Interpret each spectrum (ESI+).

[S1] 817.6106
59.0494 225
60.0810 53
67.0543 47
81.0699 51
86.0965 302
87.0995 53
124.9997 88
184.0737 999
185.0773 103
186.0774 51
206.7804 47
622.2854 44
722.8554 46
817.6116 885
Low-mass fragments fit 86.0965 C5H12N+, 81.0699 C6H9+, 60.0810 C3H10N+, 59.0494 C3H7O+. It comes off at 5.2 min.

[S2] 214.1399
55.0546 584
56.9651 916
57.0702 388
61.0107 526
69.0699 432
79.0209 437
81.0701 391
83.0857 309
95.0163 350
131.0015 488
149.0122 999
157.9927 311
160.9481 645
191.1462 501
Low-mass fragments fit 57.0702 C4H9+. It comes off at 7.5 min.

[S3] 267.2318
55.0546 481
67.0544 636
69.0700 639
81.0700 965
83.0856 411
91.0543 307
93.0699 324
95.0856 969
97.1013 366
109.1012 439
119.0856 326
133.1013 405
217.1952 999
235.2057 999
Ion formula C17H31O2+; adduct and structure open. It comes off at 3.1 min.
Peak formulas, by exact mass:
  m/z 55.0546 C4H7+
  m/z 67.0544 C5H7+
  m/z 69.0700 C5H9+
  m/z 81.0700 C6H9+
  m/z 83.0856 C6H11+
  m/z 91.0543 C7H7+
  m/z 93.0699 C7H9+
  m/z 95.0856 C7H11+
  m/z 97.1013 C7H13+
  m/z 109.1012 C8H13+
  m/z 119.0856 C9H11+
  m/z 133.1013 C10H13+
  m/z 217.1952 C16H25+ (CH6O2 lost)
  m/z 235.2057 C16H27O+ (CH4O lost)

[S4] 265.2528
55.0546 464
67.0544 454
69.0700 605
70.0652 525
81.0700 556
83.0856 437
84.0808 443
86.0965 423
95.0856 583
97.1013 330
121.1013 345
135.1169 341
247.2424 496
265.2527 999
Neutral losses: H2O to 247.2424. Low-mass fragments fit 135.1169 C10H15+, 121.1013 C9H13+, 97.1013 C7H13+, 95.0856 C7H11+, 83.0856 C6H11+, 81.0700 C6H9+, 69.0700 C5H9+, 67.0544 C5H7+, 55.0546 C4H7+. It comes off at 1.6 min.

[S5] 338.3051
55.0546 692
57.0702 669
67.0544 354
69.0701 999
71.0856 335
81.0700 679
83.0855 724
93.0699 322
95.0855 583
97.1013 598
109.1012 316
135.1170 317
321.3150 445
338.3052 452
Best ion formula, uncertain: C21H40NO2+. Another ion of the same compound would help confirm this. It comes off at 3.7 min.
Peak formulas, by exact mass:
  m/z 55.0546 C4H7+
  m/z 57.0702 C4H9+
  m/z 67.0544 C5H7+
  m/z 69.0701 C5H9+
  m/z 71.0856 C5H11+
  m/z 81.0700 C6H9+
  m/z 83.0855 C6H11+
  m/z 93.0699 C7H9+
  m/z 95.0855 C7H11+
  m/z 97.1013 C7H13+
  m/z 109.1012 C8H13+
  m/z 135.1170 C10H15+
  m/z 338.3052 C21H40NO2+ precursor

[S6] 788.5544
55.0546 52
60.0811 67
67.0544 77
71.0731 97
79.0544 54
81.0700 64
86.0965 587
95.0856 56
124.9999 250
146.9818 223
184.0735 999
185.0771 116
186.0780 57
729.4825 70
Best ion formula, uncertain: C44H80NNaO7P+. Likely class: Glycerophospholipids. It comes off at 3.3 min.
Peak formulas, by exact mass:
  m/z 55.0546 C4H7+
  m/z 60.0811 C3H10N+
  m/z 67.0544 C5H7+
  m/z 79.0544 C6H7+
  m/z 81.0700 C6H9+
  m/z 86.0965 C5H12N+
  m/z 95.0856 C7H11+
  m/z 146.9818 C2H5NaO4P+
  m/z 729.4825 C41H71NaO7P+ (C3H9N lost)

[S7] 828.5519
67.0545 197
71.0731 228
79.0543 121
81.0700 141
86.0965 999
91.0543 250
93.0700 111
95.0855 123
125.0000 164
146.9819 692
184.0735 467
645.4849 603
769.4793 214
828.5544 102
C46H80NNaO8P+; most likely C46H80NO8P as [M+Na]+. No structure assigned. Likely class: Glycerophospholipids. It comes off at 5.6 min.
Peak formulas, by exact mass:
  m/z 67.0545 C5H7+
  m/z 79.0543 C6H7+
  m/z 81.0700 C6H9+
  m/z 86.0965 C5H12N+
  m/z 91.0543 C7H7+
  m/z 93.0700 C7H9+
  m/z 95.0855 C7H11+
  m/z 146.9819 C2H5NaO4P+
  m/z 769.4793 C43H71NaO8P+ (C3H9N lost)
  m/z 828.5544 C46H80NNaO8P+ precursor

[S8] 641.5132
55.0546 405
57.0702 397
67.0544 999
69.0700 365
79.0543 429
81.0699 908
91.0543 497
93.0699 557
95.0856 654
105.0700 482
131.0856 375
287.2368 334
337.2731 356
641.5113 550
Best ion formula, uncertain: C41H69O5+. It comes off at 4.2 min.
Peak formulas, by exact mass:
  m/z 55.0546 C4H7+
  m/z 57.0702 C4H9+
  m/z 67.0544 C5H7+
  m/z 69.0700 C5H9+
  m/z 79.0543 C6H7+
  m/z 81.0699 C6H9+
  m/z 91.0543 C7H7+
  m/z 93.0699 C7H9+
  m/z 95.0856 C7H11+
  m/z 105.0700 C8H9+
  m/z 131.0856 C10H11+
  m/z 287.2368 C20H31O+
  m/z 337.2731 C21H37O3+
  m/z 641.5113 C41H69O5+ precursor

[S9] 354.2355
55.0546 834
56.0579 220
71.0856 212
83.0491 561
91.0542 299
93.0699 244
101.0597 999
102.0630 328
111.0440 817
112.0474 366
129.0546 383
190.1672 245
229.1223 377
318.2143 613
Best ion formula, uncertain: C20H33O5+. The selected precursor is its M+1 isotope peak. It comes off at 2.6 min.

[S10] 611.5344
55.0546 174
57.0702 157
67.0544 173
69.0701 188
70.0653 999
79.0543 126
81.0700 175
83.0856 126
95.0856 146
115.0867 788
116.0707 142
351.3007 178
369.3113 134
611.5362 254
Tentatively 5-amino-2-(7-octadecanoyloxytridecanoylamino)pentanoic acid, CCCCCCCCCCCCCCCCCC(=O)OC(CCCCCC)CCCCCC(=O)NC(CCCN)C(=O)O or a related isomer (C36H70N2O5, [M+H]+). Likely class: Carboxylic acids and derivatives. It comes off at 3.5 min.
Peak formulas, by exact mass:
  m/z 55.0546 C4H7+
  m/z 57.0702 C4H9+
  m/z 67.0544 C5H7+
  m/z 69.0701 C5H9+
  m/z 70.0653 C4H8N+
  m/z 79.0543 C6H7+
  m/z 81.0700 C6H9+
  m/z 83.0856 C6H11+
  m/z 95.0856 C7H11+
  m/z 115.0867 C5H11N2O+
  m/z 116.0707 C5H10NO2+
  m/z 351.3007 C21H39N2O2+
  m/z 369.3113 C21H41N2O3+
  m/z 611.5362 C36H71N2O5+ precursor

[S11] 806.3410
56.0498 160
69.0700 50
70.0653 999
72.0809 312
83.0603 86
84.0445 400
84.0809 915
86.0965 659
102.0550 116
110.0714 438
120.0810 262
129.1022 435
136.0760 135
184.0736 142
Low-mass fragments fit 136.0760 C8H10NO+, 129.1022 C6H13N2O+, 120.0810 C8H10N+, 110.0714 C5H8N3+, 102.0550 C4H8NO2+, 86.0965 C5H12N+, 84.0809 C5H10N+, 84.0445 C4H6NO+, 83.0603 C4H7N2+, 72.0809 C4H10N+, 70.0653 C4H8N+, 56.0498 C3H6N+. It comes off at 6.2 min.

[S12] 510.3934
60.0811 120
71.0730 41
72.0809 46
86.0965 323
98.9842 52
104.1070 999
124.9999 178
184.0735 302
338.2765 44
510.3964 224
C26H57NO6P+; most likely C26H56NO6P as [M+H]+. No structure assigned. Likely class: Glycerophospholipids. It comes off at 3.1 min.
Peak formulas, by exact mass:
  m/z 60.0811 C3H10N+
  m/z 72.0809 C4H10N+
  m/z 86.0965 C5H12N+
  m/z 98.9842 H4O4P+
  m/z 104.1070 C5H14NO+
  m/z 124.9999 C2H6O4P+
  m/z 184.0735 C5H15NO4P+
  m/z 510.3964 C26H57NO6P+ precursor

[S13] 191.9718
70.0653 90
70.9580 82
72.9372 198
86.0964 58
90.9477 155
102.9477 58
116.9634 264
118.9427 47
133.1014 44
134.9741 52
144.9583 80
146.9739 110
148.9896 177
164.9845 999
Reads as inorganic or metal-containing ion. It comes off at 1.3 min.

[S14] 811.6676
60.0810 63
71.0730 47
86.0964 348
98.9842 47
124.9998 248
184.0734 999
Likely the lipid SM 42:3;O2 (C47H91N2O6P, [M+H]+). It comes off at 5.6 min.
Peak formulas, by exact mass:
  m/z 60.0810 C3H10N+
  m/z 86.0964 C5H12N+
  m/z 98.9842 H4O4P+
  m/z 124.9998 C2H6O4P+
  m/z 184.0734 C5H15NO4P+

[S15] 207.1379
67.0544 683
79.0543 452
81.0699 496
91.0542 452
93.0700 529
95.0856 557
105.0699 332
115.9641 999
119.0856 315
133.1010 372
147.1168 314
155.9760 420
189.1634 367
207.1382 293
Ion formula C13H19O2+; adduct and structure open. It comes off at 6.4 min.
Peak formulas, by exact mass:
  m/z 67.0544 C5H7+
  m/z 79.0543 C6H7+
  m/z 81.0699 C6H9+
  m/z 91.0542 C7H7+
  m/z 93.0700 C7H9+
  m/z 95.0856 C7H11+
  m/z 105.0699 C8H9+
  m/z 119.0856 C9H11+ (C4H8O2 lost)
  m/z 133.1010 C10H13+ (C3H6O2 lost)
  m/z 147.1168 C11H15+ (C2H4O2 lost)
  m/z 207.1382 C13H19O2+ precursor

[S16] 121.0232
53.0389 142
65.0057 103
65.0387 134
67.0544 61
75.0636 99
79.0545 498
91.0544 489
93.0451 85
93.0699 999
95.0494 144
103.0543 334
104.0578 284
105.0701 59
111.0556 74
No annotation. It comes off at 5.7 min.

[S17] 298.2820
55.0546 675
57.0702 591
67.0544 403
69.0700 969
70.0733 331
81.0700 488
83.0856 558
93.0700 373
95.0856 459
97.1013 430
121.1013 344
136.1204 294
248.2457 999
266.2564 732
Ion formula C19H37O2+; adduct and structure open. Likely class: Fatty Acyls. The selected precursor is its M+1 isotope peak. It comes off at 7.5 min.

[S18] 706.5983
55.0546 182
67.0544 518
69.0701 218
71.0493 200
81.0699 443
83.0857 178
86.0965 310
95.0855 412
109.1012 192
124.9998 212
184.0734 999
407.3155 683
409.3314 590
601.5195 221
Low-mass fragments fit 109.1012 C8H13+, 95.0855 C7H11+, 86.0965 C5H12N+, 83.0857 C6H11+, 81.0699 C6H9+, 71.0493 C4H7O+, 69.0701 C5H9+, 67.0544 C5H7+, 55.0546 C4H7+. It comes off at 5.3 min.

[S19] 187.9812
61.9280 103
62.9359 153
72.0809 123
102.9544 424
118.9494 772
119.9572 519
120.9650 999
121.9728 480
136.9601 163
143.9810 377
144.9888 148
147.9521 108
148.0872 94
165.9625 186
Reads as inorganic or metal-containing ion. It comes off at 5.8 min.

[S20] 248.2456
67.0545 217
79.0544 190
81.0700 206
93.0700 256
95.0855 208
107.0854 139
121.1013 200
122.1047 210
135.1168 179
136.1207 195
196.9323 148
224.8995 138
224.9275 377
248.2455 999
Unknown. It comes off at 6.9 min.

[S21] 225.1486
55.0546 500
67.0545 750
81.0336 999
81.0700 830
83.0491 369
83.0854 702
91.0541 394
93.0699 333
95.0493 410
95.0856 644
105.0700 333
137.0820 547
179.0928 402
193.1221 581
Neutral losses: CH4O to 193.1221. Low-mass fragments fit 105.0700 C8H9+, 95.0856 C7H11+, 95.0493 C6H7O+, 93.0699 C7H9+, 91.0541 C7H7+, 83.0854 C6H11+, 83.0491 C5H7O+, 81.0700 C6H9+, 81.0336 C5H5O+, 67.0545 C5H7+, 55.0546 C4H7+. It comes off at 5.4 min.

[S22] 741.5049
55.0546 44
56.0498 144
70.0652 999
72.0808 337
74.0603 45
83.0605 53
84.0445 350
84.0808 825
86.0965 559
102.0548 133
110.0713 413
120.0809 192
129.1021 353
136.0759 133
Tentative formulas, best first: C43H69N2O8+ 0.24. Low-mass fragments fit 136.0759 C8H10NO+, 129.1021 C6H13N2O+, 120.0809 C8H10N+, 110.0713 C5H8N3+, 102.0548 C4H8NO2+, 86.0965 C5H12N+, 84.0808 C5H10N+, 84.0445 C4H6NO+, 83.0605 C4H7N2+, 72.0808 C4H10N+, 70.0652 C4H8N+, 56.0498 C3H6N+. It comes off at 6.1 min.

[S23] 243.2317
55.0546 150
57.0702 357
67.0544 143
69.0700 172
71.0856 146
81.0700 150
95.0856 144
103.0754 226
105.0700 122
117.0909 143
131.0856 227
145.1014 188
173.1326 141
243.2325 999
Tentatively Pentadecanoic acid, CCCCCCCCCCCCCCC(=O)O or a related isomer (C15H30O2, [M+H]+). Likely class: Fatty Acyls. It comes off at 3.4 min.
Ranked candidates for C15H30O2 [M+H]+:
  Pentadecanoic acid, CCCCCCCCCCCCCCC(=O)O 17%
  none of these 83%
Peak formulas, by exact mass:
  m/z 55.0546 C4H7+
  m/z 57.0702 C4H9+
  m/z 67.0544 C5H7+
  m/z 69.0700 C5H9+
  m/z 71.0856 C5H11+
  m/z 81.0700 C6H9+
  m/z 95.0856 C7H11+
  m/z 103.0754 C5H11O2+
  m/z 117.0909 C6H13O2+
  m/z 243.2325 C15H31O2+ precursor

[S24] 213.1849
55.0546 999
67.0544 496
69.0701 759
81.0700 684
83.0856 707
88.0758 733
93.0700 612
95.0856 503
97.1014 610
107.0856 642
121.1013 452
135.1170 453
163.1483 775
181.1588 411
Neutral losses: CH4O to 181.1588. Low-mass fragments fit 97.1014 C7H13+, 95.0856 C7H11+, 83.0856 C6H11+, 81.0700 C6H9+, 69.0701 C5H9+, 67.0544 C5H7+, 55.0546 C4H7+. It comes off at 6.7 min.

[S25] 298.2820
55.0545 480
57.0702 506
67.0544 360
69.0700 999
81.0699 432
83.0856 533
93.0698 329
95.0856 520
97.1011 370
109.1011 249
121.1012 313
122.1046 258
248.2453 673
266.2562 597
Tentatively the lipid FA 18:1 methyl ester (C19H36O2, [M+H]+). The selected precursor is its M+1 isotope peak. It comes off at 4.6 min.

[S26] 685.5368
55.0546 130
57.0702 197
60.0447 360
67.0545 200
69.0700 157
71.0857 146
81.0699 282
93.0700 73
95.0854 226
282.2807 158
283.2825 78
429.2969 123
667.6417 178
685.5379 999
Ion formula C41H74NaO6+; adduct and structure open. Likely class: Glycerolipids. Another ion of the same compound would help confirm this. It comes off at 5.2 min.
Peak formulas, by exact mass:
  m/z 55.0546 C4H7+
  m/z 57.0702 C4H9+
  m/z 67.0545 C5H7+
  m/z 69.0700 C5H9+
  m/z 71.0857 C5H11+
  m/z 81.0699 C6H9+
  m/z 93.0700 C7H9+
  m/z 95.0854 C7H11+
  m/z 429.2969 C25H42NaO4+
  m/z 685.5379 C41H74NaO6+ precursor

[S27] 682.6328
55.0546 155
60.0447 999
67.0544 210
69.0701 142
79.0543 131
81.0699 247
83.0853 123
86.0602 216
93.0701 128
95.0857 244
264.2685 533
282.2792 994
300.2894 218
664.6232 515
Tentatively the lipid Cer 42:1;O4 (C42H83NO5, [M+H]+). It comes off at 4.7 min.
Peak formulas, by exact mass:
  m/z 55.0546 C4H7+
  m/z 60.0447 C2H6NO+
  m/z 67.0544 C5H7+
  m/z 69.0701 C5H9+
  m/z 79.0543 C6H7+
  m/z 81.0699 C6H9+
  m/z 83.0853 C6H11+
  m/z 86.0602 C4H8NO+
  m/z 93.0701 C7H9+
  m/z 95.0857 C7H11+
  m/z 264.2685 C18H34N+
  m/z 282.2792 C18H36NO+
  m/z 300.2894 C18H38NO2+
  m/z 664.6232 C42H82NO4+ (H2O lost)

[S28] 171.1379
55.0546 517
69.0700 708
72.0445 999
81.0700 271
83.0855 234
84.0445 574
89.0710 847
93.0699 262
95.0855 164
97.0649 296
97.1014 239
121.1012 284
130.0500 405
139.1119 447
C10H19O2+; most likely C10H18O2 as [M+H]+. No structure assigned. It comes off at 3.5 min.
Ranked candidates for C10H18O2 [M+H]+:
  delta-Decalactone, CCCCCC1CCCC(=O)O1 7%
  none of these 93%
Peak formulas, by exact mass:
  m/z 55.0546 C4H7+
  m/z 69.0700 C5H9+
  m/z 81.0700 C6H9+ (C4H10O2 lost)
  m/z 83.0855 C6H11+ (C4H8O2 lost)
  m/z 93.0699 C7H9+ (C3H10O2 lost)
  m/z 95.0855 C7H11+ (C3H8O2 lost)
  m/z 97.0649 C6H9O+ (C4H10O lost)
  m/z 97.1014 C7H13+ (C3H6O2 lost)
  m/z 121.1012 C9H13+ (CH6O2 lost)
  m/z 139.1119 C9H15O+ (CH4O lost)

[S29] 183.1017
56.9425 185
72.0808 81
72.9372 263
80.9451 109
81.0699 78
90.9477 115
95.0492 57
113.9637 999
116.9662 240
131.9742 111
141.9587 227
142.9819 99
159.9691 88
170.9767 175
Best ion formula, uncertain: C10H15O3+. Some main peaks are unassigned, so the spectrum may be mixed. It comes off at 1.5 min.

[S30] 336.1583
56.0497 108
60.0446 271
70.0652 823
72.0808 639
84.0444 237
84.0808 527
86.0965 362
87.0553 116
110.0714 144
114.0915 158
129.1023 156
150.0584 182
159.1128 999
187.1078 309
Tentatively Ser-Val-Met, CSCCC(NC(=O)C(NC(=O)C(N)CO)C(C)C)C(=O)O or a related isomer (C13H25N3O5S, [M+H]+). Likely class: Carboxylic acids and derivatives. It comes off at 1.8 min.
Ranked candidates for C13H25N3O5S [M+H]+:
  Ser-Val-Met, CSCCC(NC(=O)C(NC(=O)C(N)CO)C(C)C)C(=O)O 61%
  none of these 39%
Peak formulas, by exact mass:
  m/z 56.0497 C3H6N+
  m/z 60.0446 C2H6NO+
  m/z 70.0652 C4H8N+
  m/z 72.0808 C4H10N+
  m/z 84.0444 C4H6NO+
  m/z 84.0808 C5H10N+
  m/z 86.0965 C5H12N+
  m/z 87.0553 C3H7N2O+
  m/z 110.0714 C5H8N3+
  m/z 114.0915 C6H12NO+
  m/z 129.1023 C6H13N2O+
  m/z 150.0584 C5H12NO2S+
  m/z 159.1128 C7H15N2O2+
  m/z 187.1078 C8H15N2O3+

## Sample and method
Organism: Mus musculus
Instrument: Q Exactive
Preparation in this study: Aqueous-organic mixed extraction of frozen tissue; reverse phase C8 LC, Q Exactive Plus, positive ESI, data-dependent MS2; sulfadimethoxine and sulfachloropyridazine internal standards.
Sample metadata: method: reverse phase C8, positive ESI, Q Exactive Plus, ddMS2; health: Chagas disease; treatment: Trypanosoma cruzi infection; time: 89 days post infection; material: cecum tissue
Project: Mice GIMap Large-Intestine Positive
Accession: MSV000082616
